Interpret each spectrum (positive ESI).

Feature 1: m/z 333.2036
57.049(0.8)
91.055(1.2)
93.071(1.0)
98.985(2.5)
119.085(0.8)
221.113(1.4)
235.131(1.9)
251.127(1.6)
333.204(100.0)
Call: Best ion formula, uncertain: C18H30NaO4+. Estimated probability 0.51. Energy setting: 27.5.
Peaks:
m/z 333.204 precursor
m/z 235.131 C12H20NaO3+ (C6H10O lost)
m/z 119.085 C9H11+
m/z 93.071 C7H9+
m/z 91.055 C7H7+

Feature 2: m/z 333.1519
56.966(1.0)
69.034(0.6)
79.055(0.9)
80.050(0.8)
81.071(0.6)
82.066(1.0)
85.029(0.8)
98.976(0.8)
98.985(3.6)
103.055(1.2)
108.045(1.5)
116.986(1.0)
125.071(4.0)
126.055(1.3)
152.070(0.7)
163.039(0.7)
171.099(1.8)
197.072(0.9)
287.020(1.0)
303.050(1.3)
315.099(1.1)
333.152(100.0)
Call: Neutral losses: C6H10O5 to 171.099. Fragments with one fitting formula: 126.055 C6H8NO2+, 125.071 C6H9N2O+, 108.045 C6H6NO+, 103.055 C8H7+, 85.029 C4H5O2+. Energy setting: 27.5.

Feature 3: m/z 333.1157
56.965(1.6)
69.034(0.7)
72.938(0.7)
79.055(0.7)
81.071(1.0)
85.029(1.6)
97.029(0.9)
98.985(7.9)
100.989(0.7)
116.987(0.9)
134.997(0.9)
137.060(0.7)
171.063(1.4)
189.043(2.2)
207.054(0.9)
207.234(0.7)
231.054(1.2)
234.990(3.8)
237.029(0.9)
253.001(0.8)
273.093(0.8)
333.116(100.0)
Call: Best ion formula, uncertain: C12H22NaO9+. Energy setting: 27.5.

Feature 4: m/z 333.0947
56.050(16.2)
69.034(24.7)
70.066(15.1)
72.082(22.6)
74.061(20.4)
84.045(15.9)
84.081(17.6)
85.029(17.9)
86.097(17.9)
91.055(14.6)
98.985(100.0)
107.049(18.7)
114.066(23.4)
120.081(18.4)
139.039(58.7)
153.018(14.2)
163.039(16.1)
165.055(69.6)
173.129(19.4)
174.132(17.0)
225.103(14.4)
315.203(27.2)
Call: Fragments with one fitting formula: 139.039 C7H7O3+, 120.081 C8H10N+, 114.066 C4H8N3O+, 107.049 C7H7O+, 84.081 C5H10N+. Often a marker: 120.081 (phenylalanine immonium), 84.081 (lysine or pipecolate immonium); isomers are possible. Energy setting: 27.5.

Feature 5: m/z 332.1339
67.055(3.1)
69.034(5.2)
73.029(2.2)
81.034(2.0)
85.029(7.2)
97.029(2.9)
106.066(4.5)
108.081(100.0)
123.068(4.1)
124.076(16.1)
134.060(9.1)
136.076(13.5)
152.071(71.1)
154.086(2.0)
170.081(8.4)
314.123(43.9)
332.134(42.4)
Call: Tentatively Pyridoxine + O-Hex, Cc1ncc(COC2OC(CO)C(O)C(O)C2O)c(CO)c1O or a related isomer (C14H21NO8, [M+H]+). Likely class: Pyridines and derivatives. Estimated probability 0.68. Energy setting: 27.5.
Peaks:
m/z 332.134 precursor
m/z 314.123 C14H20NO7+ (H2O lost)
m/z 170.081 C8H12NO3+
m/z 152.071 C8H10NO2+
m/z 136.076 C8H10NO+
m/z 134.060 C8H8NO+
m/z 124.076 C7H10NO+
m/z 108.081 C7H10N+
m/z 106.066 C7H8N+
m/z 85.029 C4H5O2+
m/z 69.034 C4H5O+
Ranked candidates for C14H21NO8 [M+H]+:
Pyridoxine + O-Hex, Cc1ncc(COC2OC(CO)C(O)C(O)C2O)c(CO)c1O 0.24
Cc1ncc(COCC2OC(O)C(O)C(O)C2O)c(CO)c1O 0.06
Cc1ncc(COC2(CO)OC(CO)C(O)C2O)c(CO)c1O 0.04
other 0.66

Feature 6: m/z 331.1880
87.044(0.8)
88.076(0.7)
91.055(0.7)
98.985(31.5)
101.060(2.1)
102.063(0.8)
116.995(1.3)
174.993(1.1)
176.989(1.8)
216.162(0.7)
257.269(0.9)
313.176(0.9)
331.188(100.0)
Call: Best ion formula, uncertain: C18H28NaO4+. Estimated probability 0.78. Energy setting: 27.5.
Peaks:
m/z 331.188 precursor
m/z 101.060 C5H9O2+

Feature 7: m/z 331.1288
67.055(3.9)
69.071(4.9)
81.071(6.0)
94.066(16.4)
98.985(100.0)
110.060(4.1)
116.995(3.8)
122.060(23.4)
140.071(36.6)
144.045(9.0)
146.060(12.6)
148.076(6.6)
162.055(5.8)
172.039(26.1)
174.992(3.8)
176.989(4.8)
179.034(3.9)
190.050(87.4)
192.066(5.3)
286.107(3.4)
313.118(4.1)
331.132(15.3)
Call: Best ion formula, uncertain: C17H19N2O5+. Estimated probability 0.51. Energy setting: 27.5.
Peaks:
m/z 331.132 precursor
m/z 313.118 C17H17N2O4+ (H2O lost)
m/z 192.066 C10H10NO3+
m/z 190.050 C10H8NO3+
m/z 172.039 C10H6NO2+
m/z 162.055 C9H8NO2+
m/z 148.076 C9H10NO+
m/z 146.060 C9H8NO+
m/z 144.045 C9H6NO+
m/z 140.071 C7H10NO2+
m/z 122.060 C7H8NO+
m/z 110.060 C6H8NO+
m/z 94.066 C6H8N+
m/z 81.071 C6H9+
m/z 69.071 C5H9+

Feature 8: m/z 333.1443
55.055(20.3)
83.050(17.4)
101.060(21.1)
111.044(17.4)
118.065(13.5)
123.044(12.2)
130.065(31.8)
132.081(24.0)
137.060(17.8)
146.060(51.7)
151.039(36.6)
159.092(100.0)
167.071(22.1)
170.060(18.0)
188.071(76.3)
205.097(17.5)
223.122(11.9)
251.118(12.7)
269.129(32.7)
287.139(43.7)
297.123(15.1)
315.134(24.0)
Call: Likely formula C17H20N2O5 ([M+H]+, ion C17H21N2O5+). Likely class: Carboxylic acids and derivatives. Estimated probability 0.97. Energy setting: 27.5.
Peaks:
m/z 315.134 C17H19N2O4+ (H2O lost)
m/z 297.123 C17H17N2O3+ (2 H2O lost)
m/z 287.139 C16H19N2O3+ (CH2O2 lost)
m/z 269.129 C16H17N2O2+ (CH2O2 + H2O lost)
m/z 251.118 C16H15N2O+ (CH6O4 lost)
m/z 223.122 C15H15N2+
m/z 205.097 C11H13N2O2+
m/z 188.071 C11H10NO2+
m/z 170.060 C11H8NO+
m/z 167.071 C9H11O3+
m/z 159.092 C10H11N2+
m/z 151.039 C8H7O3+
m/z 146.060 C9H8NO+
m/z 137.060 C8H9O2+
m/z 132.081 C9H10N+
m/z 130.065 C9H8N+
m/z 123.044 C7H7O2+
m/z 118.065 C8H8N+
m/z 111.044 C6H7O2+
m/z 101.060 C5H9O2+
m/z 83.050 C5H7O+
m/z 55.055 C4H7+
Ranked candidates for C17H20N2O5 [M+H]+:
O=C(O)CCCCC(=O)NC(Cc1c[nH]c2ccccc12)C(=O)O (in silico) 0.10
other 0.90

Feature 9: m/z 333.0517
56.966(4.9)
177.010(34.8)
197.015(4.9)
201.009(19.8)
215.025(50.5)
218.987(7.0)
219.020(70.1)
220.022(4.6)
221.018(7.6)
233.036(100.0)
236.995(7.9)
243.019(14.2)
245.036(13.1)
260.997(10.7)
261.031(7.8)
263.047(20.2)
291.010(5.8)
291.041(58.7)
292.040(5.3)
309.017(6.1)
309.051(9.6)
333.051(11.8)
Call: Formula candidates: C13H14N2NaO5S+ (score 0.12, explains 75%). Neutral losses: C2H2O to 291.041, C5H8O4 to 201.009. Energy setting: 27.5.

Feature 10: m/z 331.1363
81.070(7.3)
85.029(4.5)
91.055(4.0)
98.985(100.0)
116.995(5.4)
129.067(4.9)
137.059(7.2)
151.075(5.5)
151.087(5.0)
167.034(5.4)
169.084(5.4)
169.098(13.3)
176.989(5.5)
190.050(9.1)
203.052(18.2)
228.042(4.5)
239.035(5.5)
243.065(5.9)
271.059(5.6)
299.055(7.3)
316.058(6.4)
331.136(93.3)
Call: Formula candidates: C13H24NaO8+ (score 0.12, explains 49%). Fragments with one fitting formula: 169.098 C8H13N2O2+, 81.070 C6H9+. Energy setting: 27.5.

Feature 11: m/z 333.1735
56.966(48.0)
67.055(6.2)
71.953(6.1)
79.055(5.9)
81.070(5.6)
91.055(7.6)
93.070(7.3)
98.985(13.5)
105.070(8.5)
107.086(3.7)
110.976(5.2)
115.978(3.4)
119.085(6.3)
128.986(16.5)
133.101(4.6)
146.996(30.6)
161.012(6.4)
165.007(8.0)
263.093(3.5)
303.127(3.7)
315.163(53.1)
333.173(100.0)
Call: Probably not a sample metabolite as such: calcium adduct ion, CaC18H29O3+. Estimated probability 0.52. Energy setting: 27.5.

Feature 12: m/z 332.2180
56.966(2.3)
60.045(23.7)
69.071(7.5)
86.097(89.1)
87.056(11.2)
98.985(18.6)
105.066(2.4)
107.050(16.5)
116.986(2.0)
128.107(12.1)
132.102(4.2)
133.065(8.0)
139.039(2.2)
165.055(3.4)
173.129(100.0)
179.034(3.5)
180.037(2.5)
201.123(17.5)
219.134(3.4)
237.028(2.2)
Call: Tentatively Ser-Ile-Leu, CCC(C)C(NC(=O)C(N)CO)C(=O)NC(CC(C)C)C(=O)O or a related isomer (C15H29N3O5, [M+H]+). Likely class: Carboxylic acids and derivatives. Estimated probability 0.51. Energy setting: 27.5.
Peaks:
m/z 201.123 C9H17N2O3+
m/z 173.129 C8H17N2O2+
m/z 133.065 C9H9O+
m/z 132.102 C6H14NO2+
m/z 128.107 C7H14NO+
m/z 107.050 C7H7O+
m/z 87.056 C3H7N2O+
m/z 86.097 C5H12N+
m/z 69.071 C5H9+
m/z 60.045 C2H6NO+
Ranked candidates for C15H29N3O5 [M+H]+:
Ser-Ile-Ile, CCC(C)C(NC(=O)C(NC(=O)C(N)CO)C(C)CC)C(=O)O 0.16
Ser-Ile-Leu, CCC(C)C(NC(=O)C(N)CO)C(=O)NC(CC(C)C)C(=O)O 0.10
Ser-Leu-Leu, CC(C)CC(NC(=O)C(CC(C)C)NC(=O)C(N)CO)C(=O)O 0.04
Ser-Leu-Ile, CCC(C)C(NC(=O)C(CC(C)C)NC(=O)C(N)CO)C(=O)O 0.04
other 0.66

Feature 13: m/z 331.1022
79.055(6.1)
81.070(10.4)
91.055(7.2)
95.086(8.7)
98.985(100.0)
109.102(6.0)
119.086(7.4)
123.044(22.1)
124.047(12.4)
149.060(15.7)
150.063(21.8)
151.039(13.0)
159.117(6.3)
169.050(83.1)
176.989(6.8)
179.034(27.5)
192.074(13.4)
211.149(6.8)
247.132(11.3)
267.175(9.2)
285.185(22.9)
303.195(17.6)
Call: Likely formula C14H18O9 ([M+H]+, ion C14H19O9+). Some main peaks are unassigned, so the spectrum may be mixed. Energy setting: 27.5.

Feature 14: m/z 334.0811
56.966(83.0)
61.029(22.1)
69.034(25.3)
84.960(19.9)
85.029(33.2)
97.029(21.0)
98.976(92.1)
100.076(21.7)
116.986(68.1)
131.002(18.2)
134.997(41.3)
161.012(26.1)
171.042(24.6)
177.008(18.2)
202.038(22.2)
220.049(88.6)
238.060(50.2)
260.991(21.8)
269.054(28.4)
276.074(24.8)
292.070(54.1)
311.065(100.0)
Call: Likely metal adduct ion. Estimated probability 0.66. Energy setting: 27.5.

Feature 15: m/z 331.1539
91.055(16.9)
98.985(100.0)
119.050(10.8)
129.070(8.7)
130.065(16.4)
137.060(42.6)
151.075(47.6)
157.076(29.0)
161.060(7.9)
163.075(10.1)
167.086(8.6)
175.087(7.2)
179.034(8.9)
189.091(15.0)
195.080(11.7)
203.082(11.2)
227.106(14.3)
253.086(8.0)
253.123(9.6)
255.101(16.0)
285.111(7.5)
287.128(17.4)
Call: Likely formula C19H22O5 ([M+H]+, ion C19H23O5+). Estimated probability 0.83. Energy setting: 27.5.
Peaks:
m/z 287.128 C17H19O4+ (C2H4O lost)
m/z 255.101 C16H15O3+ (C3H8O2 lost)
m/z 253.123 C17H17O2+ (C2H6O3 lost)
m/z 253.086 C16H13O3+ (C3H10O2 lost)
m/z 227.106 C15H15O2+
m/z 195.080 C14H11O+
m/z 189.091 C12H13O2+
m/z 179.034 C9H7O4+
m/z 167.086 C13H11+
m/z 163.075 C10H11O2+
m/z 161.060 C10H9O2+
m/z 151.075 C9H11O2+
m/z 137.060 C8H9O2+
m/z 129.070 C10H9+
m/z 119.050 C8H7O+
m/z 91.055 C7H7+

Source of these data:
Organism listed for the study: Indigofera bungeana
Instrument: Q Exactive
Study: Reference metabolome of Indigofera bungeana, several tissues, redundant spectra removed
